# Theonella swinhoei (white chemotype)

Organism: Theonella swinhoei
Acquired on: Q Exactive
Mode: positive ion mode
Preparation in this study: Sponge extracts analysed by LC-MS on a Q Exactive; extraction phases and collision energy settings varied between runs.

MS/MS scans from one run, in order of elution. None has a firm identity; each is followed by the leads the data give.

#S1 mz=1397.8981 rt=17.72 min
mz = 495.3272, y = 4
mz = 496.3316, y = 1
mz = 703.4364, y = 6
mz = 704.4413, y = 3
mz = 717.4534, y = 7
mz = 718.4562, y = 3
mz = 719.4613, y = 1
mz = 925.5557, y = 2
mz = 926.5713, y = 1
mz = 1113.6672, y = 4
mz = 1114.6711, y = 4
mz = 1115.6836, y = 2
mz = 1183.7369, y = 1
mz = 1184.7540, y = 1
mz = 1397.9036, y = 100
C77H130NaO20+; most likely C77H130O20 as [M+Na]+. No structure assigned.

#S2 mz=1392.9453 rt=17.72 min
mz = 97.0651, y = 35, label = C6H9O+
mz = 99.0806, y = 20, label = C6H11O+
mz = 105.0701, y = 23, label = C8H9+
mz = 107.0856, y = 37, label = C8H11+
mz = 109.1015, y = 17, label = C8H13+
mz = 119.0856, y = 21, label = C9H11+
mz = 121.1011, y = 23
mz = 123.0803, y = 51
mz = 125.0961, y = 25
mz = 129.0907, y = 21
mz = 133.1010, y = 19
mz = 135.1165, y = 30
mz = 145.1009, y = 25
mz = 147.1168, y = 24
mz = 149.1321, y = 19
mz = 155.1063, y = 39
mz = 159.1163, y = 21
mz = 161.1320, y = 25
mz = 173.1319, y = 20
mz = 175.1477, y = 18
mz = 183.1375, y = 31
mz = 191.1427, y = 21
mz = 223.1686, y = 100
mz = 224.1725, y = 24
mz = 245.1895, y = 17
mz = 263.1999, y = 64
mz = 267.2314, y = 20
mz = 373.2740, y = 18, label = C24H37O3+
Tentative composition C77H134NO20+. Another ion of the same compound would help confirm this. Estimated probability 0.81.

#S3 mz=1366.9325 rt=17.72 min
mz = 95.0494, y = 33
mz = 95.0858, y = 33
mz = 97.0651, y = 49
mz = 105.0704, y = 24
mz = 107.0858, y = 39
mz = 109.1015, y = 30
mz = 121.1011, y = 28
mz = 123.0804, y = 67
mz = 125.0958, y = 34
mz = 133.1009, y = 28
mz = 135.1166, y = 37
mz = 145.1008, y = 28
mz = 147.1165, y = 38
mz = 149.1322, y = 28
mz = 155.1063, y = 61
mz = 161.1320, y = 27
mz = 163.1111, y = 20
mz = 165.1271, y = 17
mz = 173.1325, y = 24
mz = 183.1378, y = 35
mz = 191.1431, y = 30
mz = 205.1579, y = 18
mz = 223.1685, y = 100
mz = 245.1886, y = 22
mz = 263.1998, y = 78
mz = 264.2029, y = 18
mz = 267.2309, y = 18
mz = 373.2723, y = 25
By mass alone: 109.1015 C8H13+, 107.0858 C8H11+, 105.0704 C8H9+, 97.0651 C6H9O+, 95.0858 C7H11+, 95.0494 C6H7O+. Formula: undetermined. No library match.

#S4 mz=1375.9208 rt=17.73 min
mz = 95.0494, y = 33, label = C6H7O+
mz = 95.0859, y = 32, label = C7H11+
mz = 97.0652, y = 26, label = C6H9O+
mz = 99.0807, y = 24, label = C6H11O+
mz = 105.0700, y = 22, label = C8H9+
mz = 107.0858, y = 50, label = C8H11+
mz = 109.1012, y = 26, label = C8H13+
mz = 121.1011, y = 23
mz = 123.0804, y = 75
mz = 125.0960, y = 31
mz = 133.1007, y = 27
mz = 135.1163, y = 29
mz = 145.1008, y = 40
mz = 147.1163, y = 28
mz = 149.1322, y = 20
mz = 155.1065, y = 35
mz = 159.1162, y = 20
mz = 161.1322, y = 31
mz = 163.1117, y = 20
mz = 165.1273, y = 21, label = C11H17O+
mz = 173.1320, y = 23
mz = 175.1480, y = 26
mz = 183.1375, y = 31
mz = 187.1472, y = 23
mz = 191.1426, y = 22
mz = 205.1590, y = 22
mz = 223.1687, y = 100
mz = 263.2004, y = 58
Tentative composition C77H131O20+. Estimated probability 0.83.

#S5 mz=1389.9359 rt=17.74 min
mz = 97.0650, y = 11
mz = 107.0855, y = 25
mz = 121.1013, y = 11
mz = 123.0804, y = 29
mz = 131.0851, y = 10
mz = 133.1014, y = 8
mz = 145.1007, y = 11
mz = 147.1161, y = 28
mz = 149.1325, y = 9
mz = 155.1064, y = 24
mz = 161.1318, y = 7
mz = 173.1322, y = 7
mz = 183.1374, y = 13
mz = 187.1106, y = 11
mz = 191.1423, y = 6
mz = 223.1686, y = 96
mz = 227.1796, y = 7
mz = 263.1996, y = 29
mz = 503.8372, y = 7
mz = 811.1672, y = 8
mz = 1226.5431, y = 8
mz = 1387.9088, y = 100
Tentative composition C78H133O20+. A better scan would help confirm this.

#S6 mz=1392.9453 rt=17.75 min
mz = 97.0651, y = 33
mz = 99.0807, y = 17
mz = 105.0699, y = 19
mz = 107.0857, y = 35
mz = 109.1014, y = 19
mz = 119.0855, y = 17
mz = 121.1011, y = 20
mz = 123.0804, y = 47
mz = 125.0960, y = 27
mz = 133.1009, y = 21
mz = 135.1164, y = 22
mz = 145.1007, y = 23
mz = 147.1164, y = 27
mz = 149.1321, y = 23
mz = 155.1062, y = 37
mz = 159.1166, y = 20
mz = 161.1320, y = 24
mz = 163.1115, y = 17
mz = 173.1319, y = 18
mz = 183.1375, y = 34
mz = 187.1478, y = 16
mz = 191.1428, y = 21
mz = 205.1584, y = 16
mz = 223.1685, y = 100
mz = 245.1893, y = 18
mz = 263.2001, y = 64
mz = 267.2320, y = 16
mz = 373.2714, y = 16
Tentative composition C77H134NO20+. Another ion of the same compound would help confirm this.

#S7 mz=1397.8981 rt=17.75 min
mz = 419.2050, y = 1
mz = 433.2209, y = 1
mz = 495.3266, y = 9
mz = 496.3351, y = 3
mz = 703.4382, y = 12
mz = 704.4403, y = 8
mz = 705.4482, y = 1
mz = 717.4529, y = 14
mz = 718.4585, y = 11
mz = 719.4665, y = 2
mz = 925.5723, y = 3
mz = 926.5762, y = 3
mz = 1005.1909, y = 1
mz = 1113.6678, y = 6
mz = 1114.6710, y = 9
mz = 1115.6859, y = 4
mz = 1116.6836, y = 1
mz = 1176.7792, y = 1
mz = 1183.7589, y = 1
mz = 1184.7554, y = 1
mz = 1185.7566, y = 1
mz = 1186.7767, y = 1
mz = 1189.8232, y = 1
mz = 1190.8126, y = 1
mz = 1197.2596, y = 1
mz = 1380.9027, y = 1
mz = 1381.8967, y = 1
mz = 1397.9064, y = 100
C77H130NaO20+; most likely C77H130O20 as [M+Na]+. No structure assigned.

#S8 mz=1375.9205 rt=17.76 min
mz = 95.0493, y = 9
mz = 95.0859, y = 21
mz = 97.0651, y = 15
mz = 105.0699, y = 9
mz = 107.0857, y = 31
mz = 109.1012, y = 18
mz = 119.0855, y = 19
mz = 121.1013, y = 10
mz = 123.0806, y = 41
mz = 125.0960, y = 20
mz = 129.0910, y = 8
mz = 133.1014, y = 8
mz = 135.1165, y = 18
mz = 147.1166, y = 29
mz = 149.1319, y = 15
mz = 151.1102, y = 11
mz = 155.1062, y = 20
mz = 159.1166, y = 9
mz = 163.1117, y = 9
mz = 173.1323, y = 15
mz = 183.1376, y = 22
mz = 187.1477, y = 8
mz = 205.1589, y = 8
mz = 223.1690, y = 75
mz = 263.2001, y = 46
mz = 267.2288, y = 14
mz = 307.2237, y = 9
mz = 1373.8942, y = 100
Tentative composition C77H131O20+.
